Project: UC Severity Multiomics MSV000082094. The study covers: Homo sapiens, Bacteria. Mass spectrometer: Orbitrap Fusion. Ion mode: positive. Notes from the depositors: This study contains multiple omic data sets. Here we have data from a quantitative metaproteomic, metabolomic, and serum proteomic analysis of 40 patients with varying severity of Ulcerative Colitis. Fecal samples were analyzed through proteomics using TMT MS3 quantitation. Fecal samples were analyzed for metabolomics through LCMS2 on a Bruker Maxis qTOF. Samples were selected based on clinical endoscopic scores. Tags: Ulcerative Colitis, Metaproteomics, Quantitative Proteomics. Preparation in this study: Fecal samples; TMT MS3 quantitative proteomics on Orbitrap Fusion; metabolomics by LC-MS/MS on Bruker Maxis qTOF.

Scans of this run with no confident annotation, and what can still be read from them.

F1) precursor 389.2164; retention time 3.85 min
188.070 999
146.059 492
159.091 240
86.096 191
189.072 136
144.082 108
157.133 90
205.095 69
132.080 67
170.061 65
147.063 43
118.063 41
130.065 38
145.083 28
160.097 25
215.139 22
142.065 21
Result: [M+H]+ of C20H28N4O4; a weak lead is CC(C)CC(NC(=O)C(C)N)C(=O)NC(Cc1c[nH]c2ccccc12)C(=O)O or something close to it.
Annotated peaks: 86.096 C5H12N+; 132.080 C9H10N+; 144.082 C10H10N+; 146.059 C9H8NO+; 157.133 C8H17N2O+; 159.091 C10H11N2+; 188.070 C11H10NO2+; 205.095 C11H13N2O2+
Structure candidates for C20H28N4O4 [M+H]+, most likely first: CC(C)CC(NC(=O)C(C)N)C(=O)NC(Cc1c[nH]c2ccccc12)C(=O)O, p=31%; CCC(C)C(NC(=O)C(C)N)C(=O)NC(Cc1c[nH]c2ccccc12)C(=O)O, p=4%; something else, p=65%

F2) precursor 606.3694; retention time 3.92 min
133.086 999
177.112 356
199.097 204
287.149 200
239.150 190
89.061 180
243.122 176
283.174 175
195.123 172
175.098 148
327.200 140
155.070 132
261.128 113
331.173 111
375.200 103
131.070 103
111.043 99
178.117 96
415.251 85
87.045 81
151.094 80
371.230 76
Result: By mass alone: 89.061 C4H9O2+, 87.045 C4H7O2+. Formula: undetermined. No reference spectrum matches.

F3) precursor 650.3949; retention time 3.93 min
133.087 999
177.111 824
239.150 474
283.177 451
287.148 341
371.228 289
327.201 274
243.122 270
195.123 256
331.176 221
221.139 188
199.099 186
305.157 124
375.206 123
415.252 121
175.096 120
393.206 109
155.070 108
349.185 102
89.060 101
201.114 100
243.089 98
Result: Best ion formula, uncertain: C28H60NO15+. A better scan would help confirm this.
Annotated peaks: 89.060 C4H9O2+; 133.087 C6H13O3+; 155.070 C8H11O3+; 175.096 C8H15O4+; 177.111 C8H17O4+; 195.123 C8H19O5+; 199.099 C13H13NO+•; 221.139 C10H21O5+; 239.150 C10H23O6+; 243.122 C12H19O5+; 283.177 C15H25NO4+•; 287.148 C14H23O6+; 305.157 C14H25O7+; 327.201 C14H31O8+; 331.176 C16H27O7+; 349.185 C16H29O8+; 371.228 C16H35O9+; 415.252 C18H39O10+

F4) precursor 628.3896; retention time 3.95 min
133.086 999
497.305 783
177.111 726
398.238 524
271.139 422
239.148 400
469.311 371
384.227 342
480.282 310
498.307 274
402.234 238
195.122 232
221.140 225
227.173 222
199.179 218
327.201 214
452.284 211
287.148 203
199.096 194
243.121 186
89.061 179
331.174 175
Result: By mass alone: 89.061 C4H9O2+. Formula: undetermined. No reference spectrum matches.

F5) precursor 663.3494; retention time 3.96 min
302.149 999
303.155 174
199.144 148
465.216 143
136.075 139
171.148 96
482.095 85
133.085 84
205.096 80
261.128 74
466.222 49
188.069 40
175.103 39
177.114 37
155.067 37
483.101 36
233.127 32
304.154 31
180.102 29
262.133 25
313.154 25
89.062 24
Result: Likely Tynorphin, CC(C)C(N)C(=O)NC(C(=O)NC(Cc1ccc(O)cc1)C(=O)N1CCCC1C(=O)NC(Cc1c[nH]c2ccccc12)C(=O)O)C(C)C or a close isomer (C35H46N6O7, [M+H]+).
Annotated peaks: 136.075 C8H10NO+; 171.148 C9H19N2O+; 199.144 C10H19N2O2+; 302.149 C16H20N3O3+; 465.216 C27H31NO6+•
Structure candidates for C35H46N6O7 [M+H]+, most likely first: Tynorphin, CC(C)C(N)C(=O)NC(C(=O)NC(Cc1ccc(O)cc1)C(=O)N1CCCC1C(=O)NC(Cc1c[nH]c2ccccc12)C(=O)O)C(C)C, p=73%; something else, p=27%

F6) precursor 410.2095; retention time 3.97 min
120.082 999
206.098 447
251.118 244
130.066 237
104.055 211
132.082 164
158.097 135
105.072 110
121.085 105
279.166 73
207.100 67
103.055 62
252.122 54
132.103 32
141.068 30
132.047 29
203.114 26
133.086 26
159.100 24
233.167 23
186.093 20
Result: Composition C20H32N3O4S+; not identified further.

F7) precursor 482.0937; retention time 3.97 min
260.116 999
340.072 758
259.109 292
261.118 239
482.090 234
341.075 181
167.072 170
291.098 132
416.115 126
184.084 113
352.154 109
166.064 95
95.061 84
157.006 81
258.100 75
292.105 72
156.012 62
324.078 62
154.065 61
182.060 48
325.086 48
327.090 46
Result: Ion C22H20N5O4S2+, likely [M+H]+ of C22H19N5O4S2; structure open.

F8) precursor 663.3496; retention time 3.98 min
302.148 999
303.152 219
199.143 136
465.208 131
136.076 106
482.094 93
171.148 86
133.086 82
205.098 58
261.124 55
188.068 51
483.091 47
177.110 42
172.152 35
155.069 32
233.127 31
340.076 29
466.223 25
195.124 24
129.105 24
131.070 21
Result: Likely Tynorphin, CC(C)C(N)C(=O)NC(C(=O)NC(Cc1ccc(O)cc1)C(=O)N1CCCC1C(=O)NC(Cc1c[nH]c2ccccc12)C(=O)O)C(C)C or a close isomer (C35H46N6O7, [M+H]+). Likely class: Polypeptides.
Annotated peaks: 136.076 C8H10NO+; 171.148 C9H19N2O+; 199.143 C10H19N2O2+; 205.098 C11H13N2O2+; 261.124 C14H17N2O3+; 302.148 C16H20N3O3+; 465.208 C20H29N6O7+
Structure candidates for C35H46N6O7 [M+H]+, most likely first: Tynorphin, CC(C)C(N)C(=O)NC(C(=O)NC(Cc1ccc(O)cc1)C(=O)N1CCCC1C(=O)NC(Cc1c[nH]c2ccccc12)C(=O)O)C(C)C, p=73%; something else, p=27%

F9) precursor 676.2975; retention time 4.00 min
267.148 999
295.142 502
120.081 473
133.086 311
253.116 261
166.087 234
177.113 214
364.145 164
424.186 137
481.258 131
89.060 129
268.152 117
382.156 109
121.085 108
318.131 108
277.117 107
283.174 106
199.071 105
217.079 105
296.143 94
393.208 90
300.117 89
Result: Ion C35H42N5O9+, likely [M+H]+ of C35H41N5O9; structure open. Likely class: Carboxylic acids and derivatives. A better scan would help confirm this.
Annotated peaks: 120.081 C8H10N+; 166.087 C9H12NO2+; 199.071 C8H11N2O4+; 217.079 C6H11N5O4+•; 253.116 C12H17N2O4+; 267.148 C17H19N2O+; 277.117 C14H17N2O4+
Structure candidates for C35H41N5O9 [M+H]+, most likely first: NC(Cc1ccccc1)C(=O)NC(Cc1ccccc1)C(=O)NC(CCC(=O)O)C(=O)NC(CO)C(=O)NC(Cc1ccccc1)C(=O)O (in silico), p=18%; something else, p=82%

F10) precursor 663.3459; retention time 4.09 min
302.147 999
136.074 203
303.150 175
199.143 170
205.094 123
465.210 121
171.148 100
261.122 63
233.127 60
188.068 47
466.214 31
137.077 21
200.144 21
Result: Likely Tynorphin, CC(C)C(N)C(=O)NC(C(=O)NC(Cc1ccc(O)cc1)C(=O)N1CCCC1C(=O)NC(Cc1c[nH]c2ccccc12)C(=O)O)C(C)C or a close isomer (C35H46N6O7, [M+H]+).
Annotated peaks: 199.143 C10H19N2O2+; 261.122 C14H17N2O3+
Structure candidates for C35H46N6O7 [M+H]+, most likely first: Tynorphin, CC(C)C(N)C(=O)NC(C(=O)NC(Cc1ccc(O)cc1)C(=O)N1CCCC1C(=O)NC(Cc1c[nH]c2ccccc12)C(=O)O)C(C)C, p=76%; something else, p=24%

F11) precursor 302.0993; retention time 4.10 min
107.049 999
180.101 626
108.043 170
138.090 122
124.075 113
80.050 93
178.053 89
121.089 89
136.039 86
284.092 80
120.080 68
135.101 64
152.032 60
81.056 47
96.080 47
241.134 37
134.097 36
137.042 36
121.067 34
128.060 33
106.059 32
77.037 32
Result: Ion C16H16NO5+, likely [M+H]+ of C16H15NO5; structure open. Likely class: Benzene and substituted derivatives.
Annotated peaks: 80.050 C5H6N+; 96.080 C6H10N+; 107.049 C7H7O+; 108.043 C6H6NO+; 120.080 C8H10N+; 124.075 C7H10NO+; 136.039 C7H6NO2+; 138.090 C8H12NO+; 284.092 C16H14NO4+

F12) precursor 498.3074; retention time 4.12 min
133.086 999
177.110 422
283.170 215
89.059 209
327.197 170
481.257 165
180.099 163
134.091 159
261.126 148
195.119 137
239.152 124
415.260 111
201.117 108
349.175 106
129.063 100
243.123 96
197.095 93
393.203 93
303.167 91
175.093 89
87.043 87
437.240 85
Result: By mass alone: 89.059 C4H9O2+, 87.043 C4H7O2+. Formula: undetermined. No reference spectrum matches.

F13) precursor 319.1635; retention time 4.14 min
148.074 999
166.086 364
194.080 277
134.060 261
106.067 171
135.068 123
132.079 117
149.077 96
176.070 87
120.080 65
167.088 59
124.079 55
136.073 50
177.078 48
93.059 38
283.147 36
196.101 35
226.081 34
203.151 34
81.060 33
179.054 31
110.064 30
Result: Ion C17H23N2O4+, likely [M+H]+ of C17H22N2O4; structure open.
Annotated peaks: 120.080 C8H10N+; 134.060 C8H8NO+; 135.068 C8H9NO+•; 166.086 C9H12NO2+; 176.070 C10H10NO2+; 194.080 C10H12NO3+

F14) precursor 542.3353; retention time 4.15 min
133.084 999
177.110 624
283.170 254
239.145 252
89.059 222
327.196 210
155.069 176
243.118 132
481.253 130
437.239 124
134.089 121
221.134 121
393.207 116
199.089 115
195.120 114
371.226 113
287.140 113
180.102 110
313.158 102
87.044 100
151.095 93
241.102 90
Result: By mass alone: 89.059 C4H9O2+, 87.044 C4H7O2+. Formula: undetermined. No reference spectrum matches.

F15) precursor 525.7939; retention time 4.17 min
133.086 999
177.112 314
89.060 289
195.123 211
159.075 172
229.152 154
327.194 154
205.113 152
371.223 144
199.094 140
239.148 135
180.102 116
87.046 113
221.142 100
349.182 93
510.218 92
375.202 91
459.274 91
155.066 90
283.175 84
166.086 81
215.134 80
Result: By mass alone: 89.060 C4H9O2+. Formula: undetermined. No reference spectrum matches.

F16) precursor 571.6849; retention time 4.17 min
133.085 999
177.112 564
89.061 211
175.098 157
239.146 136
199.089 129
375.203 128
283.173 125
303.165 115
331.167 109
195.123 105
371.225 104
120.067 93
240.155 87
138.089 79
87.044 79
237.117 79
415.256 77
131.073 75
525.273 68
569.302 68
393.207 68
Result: By mass alone: 89.061 C4H9O2+, 87.044 C4H7O2+. Formula: undetermined. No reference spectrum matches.

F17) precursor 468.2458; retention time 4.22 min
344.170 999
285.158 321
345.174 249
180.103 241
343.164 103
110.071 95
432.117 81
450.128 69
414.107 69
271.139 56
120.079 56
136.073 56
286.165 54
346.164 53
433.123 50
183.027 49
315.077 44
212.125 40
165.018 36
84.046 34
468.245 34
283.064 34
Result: Best ion formula, uncertain: C26H34N3O5+. May be an in-source fragment.
Annotated peaks: 110.071 C5H8N3+; 180.103 C10H14NO2+; 285.158 C17H21N2O2+; 286.165 C14H24NO5+; 343.164 C19H23N2O4+; 344.170 C19H24N2O4+•; 346.164 C19H24NO5+; 468.245 C26H34N3O5+ (precursor)

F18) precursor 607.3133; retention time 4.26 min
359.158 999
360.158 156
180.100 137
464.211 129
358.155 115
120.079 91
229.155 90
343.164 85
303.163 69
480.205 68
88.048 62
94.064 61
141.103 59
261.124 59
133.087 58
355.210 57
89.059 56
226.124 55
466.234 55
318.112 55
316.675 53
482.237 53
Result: By mass alone: 141.103 C7H13N2O+, 89.059 C4H9O2+. Formula: undetermined. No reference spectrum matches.

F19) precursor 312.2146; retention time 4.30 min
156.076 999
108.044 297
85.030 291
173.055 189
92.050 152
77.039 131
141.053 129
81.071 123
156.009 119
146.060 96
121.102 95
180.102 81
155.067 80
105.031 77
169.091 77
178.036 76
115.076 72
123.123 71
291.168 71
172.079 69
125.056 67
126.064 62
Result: By mass alone: 115.076 C6H11O2+, 92.050 C6H6N+, 77.039 C6H5+. Formula: undetermined. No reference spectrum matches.

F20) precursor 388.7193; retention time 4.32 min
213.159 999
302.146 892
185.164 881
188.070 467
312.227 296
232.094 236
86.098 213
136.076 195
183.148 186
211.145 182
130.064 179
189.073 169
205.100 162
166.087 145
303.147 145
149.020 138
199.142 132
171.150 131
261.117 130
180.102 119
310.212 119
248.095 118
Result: By mass alone: 171.150 C9H19N2O+. Formula: undetermined. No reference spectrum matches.

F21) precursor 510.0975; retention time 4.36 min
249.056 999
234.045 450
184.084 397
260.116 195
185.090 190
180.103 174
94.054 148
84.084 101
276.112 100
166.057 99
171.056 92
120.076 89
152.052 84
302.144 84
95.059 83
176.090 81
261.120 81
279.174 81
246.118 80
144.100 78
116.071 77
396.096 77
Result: By mass alone: 116.071 C5H10NO2+. Formula: undetermined. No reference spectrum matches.

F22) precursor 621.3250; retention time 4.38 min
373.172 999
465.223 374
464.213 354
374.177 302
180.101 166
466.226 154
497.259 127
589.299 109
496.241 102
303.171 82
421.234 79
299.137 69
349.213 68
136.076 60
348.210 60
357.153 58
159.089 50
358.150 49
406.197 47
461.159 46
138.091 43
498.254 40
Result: Best ion formula, uncertain: C34H45N4O7+.
Annotated peaks: 136.076 C8H10NO+; 138.091 C8H12NO+; 180.101 C10H14NO2+; 299.137 C17H19N2O3+; 303.171 C17H23N2O3+; 348.210 C15H30N3O6+; 461.159 C27H25O7+; 464.213 C26H30N3O5+; 465.223 C28H33O6+; 496.241 C27H34N3O6+; 497.259 C28H37N2O6+; 589.299 C33H41N4O6+
